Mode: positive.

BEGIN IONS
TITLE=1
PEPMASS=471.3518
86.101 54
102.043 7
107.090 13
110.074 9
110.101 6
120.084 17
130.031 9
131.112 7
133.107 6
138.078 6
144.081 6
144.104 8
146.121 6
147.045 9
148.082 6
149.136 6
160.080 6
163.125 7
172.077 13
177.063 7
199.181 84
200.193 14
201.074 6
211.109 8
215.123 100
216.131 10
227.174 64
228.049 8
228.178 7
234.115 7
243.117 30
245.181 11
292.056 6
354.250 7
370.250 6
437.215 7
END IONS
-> Ion formula probably C24H47N4O5+. Much of the strong signal is not assigned to this ion. RT = 268 s

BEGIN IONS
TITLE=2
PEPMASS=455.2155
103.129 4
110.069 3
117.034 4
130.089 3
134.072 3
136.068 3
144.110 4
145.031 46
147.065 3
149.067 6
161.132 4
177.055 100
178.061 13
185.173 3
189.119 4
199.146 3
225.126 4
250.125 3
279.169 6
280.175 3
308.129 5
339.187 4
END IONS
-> Ion C25H31N2O6+, likely [M+H]+ of C25H30N2O6; structure open. This scan alone may not settle the call. Confidence 0.71. RT = 270 s.
Peaks:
- 308.129 C19H18NO3+
- 177.055 C10H9O3+
- 117.034 C8H5O+

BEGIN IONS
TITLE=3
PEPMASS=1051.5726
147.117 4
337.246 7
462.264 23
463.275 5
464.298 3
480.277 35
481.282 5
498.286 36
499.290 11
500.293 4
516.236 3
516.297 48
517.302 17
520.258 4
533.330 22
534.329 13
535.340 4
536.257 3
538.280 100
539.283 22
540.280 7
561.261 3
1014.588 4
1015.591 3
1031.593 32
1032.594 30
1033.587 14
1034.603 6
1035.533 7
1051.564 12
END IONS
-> Ion formula probably C54H89N2O14P2+. The call may need more than this one scan. Much of the strong signal is not assigned to this ion. RT = 281 s

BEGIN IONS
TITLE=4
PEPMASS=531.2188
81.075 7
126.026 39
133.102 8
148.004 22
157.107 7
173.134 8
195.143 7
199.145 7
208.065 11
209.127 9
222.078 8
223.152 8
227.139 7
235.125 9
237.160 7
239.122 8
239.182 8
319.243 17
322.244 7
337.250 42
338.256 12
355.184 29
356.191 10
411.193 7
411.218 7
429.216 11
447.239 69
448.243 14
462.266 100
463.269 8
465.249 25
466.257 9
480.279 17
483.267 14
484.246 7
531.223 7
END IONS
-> By mass alone: 133.102 C10H13+. No confident formula. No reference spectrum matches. RT = 308 s

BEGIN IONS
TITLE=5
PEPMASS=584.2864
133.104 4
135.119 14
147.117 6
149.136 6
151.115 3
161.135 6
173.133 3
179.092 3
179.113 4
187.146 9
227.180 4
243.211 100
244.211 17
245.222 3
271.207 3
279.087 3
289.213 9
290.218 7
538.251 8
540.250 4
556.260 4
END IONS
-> Ion formula probably C29H46NO9S+. Confidence 0.54. RT = 320 s.
Peaks:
- 538.251 C27H40NO8S+ (C2H6O lost)
- 243.211 C18H27+
- 147.117 C11H15+

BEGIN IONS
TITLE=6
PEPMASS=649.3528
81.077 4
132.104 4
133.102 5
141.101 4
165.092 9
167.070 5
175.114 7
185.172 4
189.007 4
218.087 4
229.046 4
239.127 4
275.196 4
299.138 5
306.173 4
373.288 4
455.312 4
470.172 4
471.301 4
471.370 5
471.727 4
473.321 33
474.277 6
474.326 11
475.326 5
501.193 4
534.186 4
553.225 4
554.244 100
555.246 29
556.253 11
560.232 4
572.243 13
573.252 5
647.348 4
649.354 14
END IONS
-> Ion formula probably C33H54NaO11+. This scan alone may not settle the call. Much of the strong signal is not assigned to this ion. RT = 339 s

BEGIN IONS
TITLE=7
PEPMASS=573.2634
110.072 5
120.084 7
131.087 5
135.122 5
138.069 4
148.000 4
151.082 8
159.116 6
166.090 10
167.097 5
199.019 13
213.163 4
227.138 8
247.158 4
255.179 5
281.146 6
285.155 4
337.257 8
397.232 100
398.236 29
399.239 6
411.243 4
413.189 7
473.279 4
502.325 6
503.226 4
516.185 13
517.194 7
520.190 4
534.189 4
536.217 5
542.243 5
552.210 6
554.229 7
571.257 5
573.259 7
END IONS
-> Ion formula probably C29H42NaO10+. Another ion of the same compound would help confirm this. RT = 344 s

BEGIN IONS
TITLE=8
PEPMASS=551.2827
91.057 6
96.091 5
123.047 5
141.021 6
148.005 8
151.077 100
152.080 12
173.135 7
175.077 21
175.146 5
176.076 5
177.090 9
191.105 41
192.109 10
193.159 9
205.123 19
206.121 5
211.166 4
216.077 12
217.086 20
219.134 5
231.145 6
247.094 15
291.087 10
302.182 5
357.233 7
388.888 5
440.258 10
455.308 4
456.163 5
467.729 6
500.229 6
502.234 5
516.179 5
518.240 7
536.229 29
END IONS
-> Ion formula probably C29H43O10+. Another ion of the same compound would help confirm this. Confidence 0.57. RT = 346 s.
Peaks:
- 291.087 C15H15O6+
- 217.086 C13H13O3+
- 205.123 C13H17O2+
- 193.159 C13H21O+
- 175.077 C11H11O2+
- 151.077 C9H11O2+

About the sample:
Source: Mus musculus
MS platform: maXis 4G
Study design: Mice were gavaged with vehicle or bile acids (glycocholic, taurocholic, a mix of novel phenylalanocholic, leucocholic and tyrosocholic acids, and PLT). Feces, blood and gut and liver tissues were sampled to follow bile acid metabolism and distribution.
Treatment: PLT bile acid gavage
Material: ileum
Extract: methanol-water (7:3)
Project: Bile acids gavage experiment
Repository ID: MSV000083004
